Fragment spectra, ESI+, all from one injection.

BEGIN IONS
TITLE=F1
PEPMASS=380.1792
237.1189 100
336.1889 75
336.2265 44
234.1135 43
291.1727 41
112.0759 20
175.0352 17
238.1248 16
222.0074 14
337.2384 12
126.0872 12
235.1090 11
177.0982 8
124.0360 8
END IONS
Losses from the precursor: CO2 to 336.1889. By mass alone: 112.0759 C6H10NO+. Formula: undetermined. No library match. RT 773 s.

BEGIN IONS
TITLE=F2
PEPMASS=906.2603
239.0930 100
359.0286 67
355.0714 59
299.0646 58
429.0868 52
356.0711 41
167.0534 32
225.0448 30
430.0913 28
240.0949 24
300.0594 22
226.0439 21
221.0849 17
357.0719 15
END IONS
Reads as siloxane background ion. Estimated probability 0.95. RT 674 s.

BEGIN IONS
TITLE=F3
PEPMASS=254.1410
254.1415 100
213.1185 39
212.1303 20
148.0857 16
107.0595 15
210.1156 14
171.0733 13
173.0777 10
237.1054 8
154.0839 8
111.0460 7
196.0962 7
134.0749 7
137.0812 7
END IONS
Losses from the precursor: C2H2O to 212.1303. By mass alone: 148.0857 C8H10N3+, 107.0595 C6H7N2+. Formula: undetermined. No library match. RT 780 s.

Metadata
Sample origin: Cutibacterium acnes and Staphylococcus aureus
Mass spectrometer: maXis
Time: day 9
Extract: methanol-water (4:1)
Treatment: coculture
Strain: KPA171202 and JE2
Medium: BHI broth, anaerobic
Material: culture supernatant
Title: C.acnes and S.aureus BHI coculture
